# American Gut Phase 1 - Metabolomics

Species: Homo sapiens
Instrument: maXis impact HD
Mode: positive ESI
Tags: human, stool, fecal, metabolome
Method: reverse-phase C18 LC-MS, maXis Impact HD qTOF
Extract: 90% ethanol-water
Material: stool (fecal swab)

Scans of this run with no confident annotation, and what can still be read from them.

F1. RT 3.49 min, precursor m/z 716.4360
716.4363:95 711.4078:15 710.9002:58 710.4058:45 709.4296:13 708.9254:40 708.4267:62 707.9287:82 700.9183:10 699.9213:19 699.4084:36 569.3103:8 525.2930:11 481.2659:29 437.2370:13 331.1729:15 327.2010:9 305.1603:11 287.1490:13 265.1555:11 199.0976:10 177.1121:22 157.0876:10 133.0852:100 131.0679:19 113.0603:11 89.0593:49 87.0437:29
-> Losses from the precursor: NH3 to 699.4084. By mass alone: 89.0593 C4H9O2+, 87.0437 C4H7O2+.

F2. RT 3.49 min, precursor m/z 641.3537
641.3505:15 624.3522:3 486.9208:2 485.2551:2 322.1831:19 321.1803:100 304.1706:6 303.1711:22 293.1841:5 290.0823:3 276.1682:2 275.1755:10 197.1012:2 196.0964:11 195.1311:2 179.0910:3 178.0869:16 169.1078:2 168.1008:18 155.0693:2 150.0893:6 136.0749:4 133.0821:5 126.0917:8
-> Tentative composition C34H49N4O8+. This ion alone may not settle the call. (p = 0.77).
Fragment ions: m/z 126.0917 C7H12NO+; m/z 168.1008 C9H14NO2+; m/z 196.0964 C10H14NO3+; m/z 275.1755 C16H23N2O2+; m/z 293.1841 C16H25N2O3+; m/z 321.1803 C17H25N2O4+; m/z 641.3505 C34H49N4O8+ precursor

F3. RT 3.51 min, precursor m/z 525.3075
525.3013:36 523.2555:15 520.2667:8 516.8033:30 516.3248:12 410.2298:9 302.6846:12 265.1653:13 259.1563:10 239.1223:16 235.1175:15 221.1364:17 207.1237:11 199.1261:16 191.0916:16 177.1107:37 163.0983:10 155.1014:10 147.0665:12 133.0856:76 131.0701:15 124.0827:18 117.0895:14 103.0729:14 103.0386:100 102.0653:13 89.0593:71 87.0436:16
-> By mass alone: 133.0856 C6H13O3+, 131.0701 C6H11O3+, 103.0386 C4H7O3+, 102.0653 C3H8N3O+, 89.0593 C4H9O2+, 87.0436 C4H7O2+.

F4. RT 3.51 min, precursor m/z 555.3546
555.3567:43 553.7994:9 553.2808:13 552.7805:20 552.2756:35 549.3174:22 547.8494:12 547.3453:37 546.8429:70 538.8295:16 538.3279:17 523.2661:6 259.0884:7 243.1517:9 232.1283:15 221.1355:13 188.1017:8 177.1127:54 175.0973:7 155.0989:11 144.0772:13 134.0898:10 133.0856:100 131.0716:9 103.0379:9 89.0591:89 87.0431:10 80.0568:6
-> Tentative composition C30H51O9+. A better scan would help confirm this.

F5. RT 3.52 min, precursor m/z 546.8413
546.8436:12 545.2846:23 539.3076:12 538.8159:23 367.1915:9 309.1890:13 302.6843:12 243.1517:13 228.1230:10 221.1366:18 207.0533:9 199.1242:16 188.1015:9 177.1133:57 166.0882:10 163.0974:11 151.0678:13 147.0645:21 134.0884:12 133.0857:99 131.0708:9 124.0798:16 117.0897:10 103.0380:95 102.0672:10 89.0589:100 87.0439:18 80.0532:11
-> By mass alone: 133.0857 C6H13O3+, 131.0708 C6H11O3+, 103.0380 C4H7O3+, 89.0589 C4H9O2+, 87.0439 C4H7O2+.

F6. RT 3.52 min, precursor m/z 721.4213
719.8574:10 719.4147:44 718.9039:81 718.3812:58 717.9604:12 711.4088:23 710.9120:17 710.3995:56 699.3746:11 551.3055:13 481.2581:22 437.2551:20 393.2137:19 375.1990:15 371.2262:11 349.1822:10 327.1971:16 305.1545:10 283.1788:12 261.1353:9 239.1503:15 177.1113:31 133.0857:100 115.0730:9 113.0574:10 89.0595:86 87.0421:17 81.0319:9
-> By mass alone: 133.0857 C6H13O3+, 89.0595 C4H9O2+.

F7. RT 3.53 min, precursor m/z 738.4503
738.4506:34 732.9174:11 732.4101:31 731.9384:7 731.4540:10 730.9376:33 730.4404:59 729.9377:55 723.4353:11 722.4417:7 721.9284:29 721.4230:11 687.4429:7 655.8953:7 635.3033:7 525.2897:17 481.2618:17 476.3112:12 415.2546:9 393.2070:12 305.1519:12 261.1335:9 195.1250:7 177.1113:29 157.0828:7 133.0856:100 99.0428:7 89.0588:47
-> Losses from the precursor: NH3 to 721.4230. By mass alone: 133.0856 C6H13O3+, 89.0588 C4H9O2+.

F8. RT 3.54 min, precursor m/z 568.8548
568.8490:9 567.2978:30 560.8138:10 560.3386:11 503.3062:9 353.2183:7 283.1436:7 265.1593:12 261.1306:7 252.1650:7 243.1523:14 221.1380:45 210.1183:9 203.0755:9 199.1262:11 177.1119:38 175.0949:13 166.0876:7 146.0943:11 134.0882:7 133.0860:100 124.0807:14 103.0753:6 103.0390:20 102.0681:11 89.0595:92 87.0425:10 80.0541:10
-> By mass alone: 133.0860 C6H13O3+, 103.0753 C5H11O2+, 103.0390 C4H7O3+, 89.0595 C4H9O2+.

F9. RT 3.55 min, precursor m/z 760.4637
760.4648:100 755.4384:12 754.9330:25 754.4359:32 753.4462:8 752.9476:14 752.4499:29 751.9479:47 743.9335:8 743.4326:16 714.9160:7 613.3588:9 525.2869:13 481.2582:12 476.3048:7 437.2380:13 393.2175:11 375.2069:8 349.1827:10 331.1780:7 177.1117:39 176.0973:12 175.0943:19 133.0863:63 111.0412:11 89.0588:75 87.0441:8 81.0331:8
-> Losses from the precursor: NH3 to 743.4326. By mass alone: 133.0863 C6H13O3+, 89.0588 C4H9O2+, 87.0441 C4H7O2+.

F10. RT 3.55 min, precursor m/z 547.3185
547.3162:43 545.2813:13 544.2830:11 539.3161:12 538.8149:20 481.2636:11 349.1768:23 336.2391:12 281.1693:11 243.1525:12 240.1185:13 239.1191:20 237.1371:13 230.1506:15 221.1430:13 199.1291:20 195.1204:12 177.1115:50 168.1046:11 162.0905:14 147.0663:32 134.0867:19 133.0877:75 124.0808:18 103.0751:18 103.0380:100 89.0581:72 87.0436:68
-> By mass alone: 103.0380 C4H7O3+, 87.0436 C4H7O2+.

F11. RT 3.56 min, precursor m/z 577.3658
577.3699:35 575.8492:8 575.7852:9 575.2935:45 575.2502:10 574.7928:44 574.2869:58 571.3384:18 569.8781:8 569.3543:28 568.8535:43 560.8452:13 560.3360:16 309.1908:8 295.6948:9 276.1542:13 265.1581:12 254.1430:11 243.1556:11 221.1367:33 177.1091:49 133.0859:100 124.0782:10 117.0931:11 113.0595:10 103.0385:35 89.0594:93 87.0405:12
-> Losses from the precursor: NH3 to 560.3360. By mass alone: 133.0859 C6H13O3+, 113.0595 C6H9O2+, 103.0385 C4H7O3+, 89.0594 C4H9O2+.

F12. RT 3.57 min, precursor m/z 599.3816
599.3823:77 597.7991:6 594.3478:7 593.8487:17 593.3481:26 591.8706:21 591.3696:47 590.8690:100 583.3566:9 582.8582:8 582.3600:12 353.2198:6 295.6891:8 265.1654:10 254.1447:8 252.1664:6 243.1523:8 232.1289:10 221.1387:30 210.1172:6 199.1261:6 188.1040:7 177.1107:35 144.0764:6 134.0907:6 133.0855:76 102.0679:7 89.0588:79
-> By mass alone: 89.0588 C4H9O2+.

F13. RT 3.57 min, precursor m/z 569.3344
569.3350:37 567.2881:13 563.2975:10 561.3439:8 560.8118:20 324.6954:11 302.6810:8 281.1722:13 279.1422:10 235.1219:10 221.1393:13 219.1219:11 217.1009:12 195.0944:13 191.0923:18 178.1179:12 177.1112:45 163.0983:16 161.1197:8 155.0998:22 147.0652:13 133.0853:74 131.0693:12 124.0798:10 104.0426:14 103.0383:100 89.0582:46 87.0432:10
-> By mass alone: 103.0383 C4H7O3+, 87.0432 C4H7O2+.

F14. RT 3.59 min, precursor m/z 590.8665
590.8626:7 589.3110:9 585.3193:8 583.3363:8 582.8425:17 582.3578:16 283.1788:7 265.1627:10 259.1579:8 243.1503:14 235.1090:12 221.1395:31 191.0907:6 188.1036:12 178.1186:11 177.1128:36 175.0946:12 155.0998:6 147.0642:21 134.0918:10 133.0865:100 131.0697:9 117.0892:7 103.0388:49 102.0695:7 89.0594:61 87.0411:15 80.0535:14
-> By mass alone: 103.0388 C4H7O3+, 89.0594 C4H9O2+.

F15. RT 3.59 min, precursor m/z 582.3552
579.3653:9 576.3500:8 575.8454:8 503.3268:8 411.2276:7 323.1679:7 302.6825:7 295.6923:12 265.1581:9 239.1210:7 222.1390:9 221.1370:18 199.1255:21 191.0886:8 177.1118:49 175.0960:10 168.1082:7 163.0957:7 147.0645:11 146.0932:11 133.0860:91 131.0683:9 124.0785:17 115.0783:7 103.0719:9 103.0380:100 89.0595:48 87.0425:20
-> By mass alone: 133.0860 C6H13O3+, 103.0380 C4H7O3+, 89.0595 C4H9O2+.

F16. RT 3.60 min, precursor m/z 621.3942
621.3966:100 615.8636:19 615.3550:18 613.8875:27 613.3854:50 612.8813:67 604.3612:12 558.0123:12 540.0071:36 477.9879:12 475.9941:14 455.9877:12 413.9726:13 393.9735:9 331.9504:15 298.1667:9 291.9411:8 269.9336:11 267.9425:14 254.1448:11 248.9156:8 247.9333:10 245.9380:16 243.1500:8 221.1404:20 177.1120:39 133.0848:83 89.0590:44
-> Tentative composition C30H57N2O11+. This ion alone may not settle the call. Much of the strong signal is not assigned to this ion.

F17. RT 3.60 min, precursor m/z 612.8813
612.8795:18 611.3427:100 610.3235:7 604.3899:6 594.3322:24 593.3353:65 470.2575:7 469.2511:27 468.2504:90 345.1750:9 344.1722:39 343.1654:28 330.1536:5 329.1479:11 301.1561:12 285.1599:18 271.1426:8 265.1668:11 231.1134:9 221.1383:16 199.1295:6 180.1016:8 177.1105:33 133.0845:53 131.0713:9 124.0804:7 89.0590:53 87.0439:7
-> By mass alone: 89.0590 C4H9O2+, 87.0439 C4H7O2+.

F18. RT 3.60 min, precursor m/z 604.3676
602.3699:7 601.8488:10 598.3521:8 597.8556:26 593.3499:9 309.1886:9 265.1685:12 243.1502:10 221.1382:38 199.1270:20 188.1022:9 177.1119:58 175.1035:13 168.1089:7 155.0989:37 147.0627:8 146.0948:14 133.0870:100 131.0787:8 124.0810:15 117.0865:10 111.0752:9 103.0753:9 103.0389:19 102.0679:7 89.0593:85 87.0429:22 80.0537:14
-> Tentative composition C30H54NO11+. A better scan would help confirm this.

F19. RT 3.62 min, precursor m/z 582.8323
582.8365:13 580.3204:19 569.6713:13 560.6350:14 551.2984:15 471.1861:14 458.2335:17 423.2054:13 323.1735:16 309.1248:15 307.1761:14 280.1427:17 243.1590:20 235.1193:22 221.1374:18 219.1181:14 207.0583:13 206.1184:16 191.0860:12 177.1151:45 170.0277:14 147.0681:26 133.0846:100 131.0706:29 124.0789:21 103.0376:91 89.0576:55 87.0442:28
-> By mass alone: 131.0706 C6H11O3+, 103.0376 C4H7O3+, 87.0442 C4H7O2+.
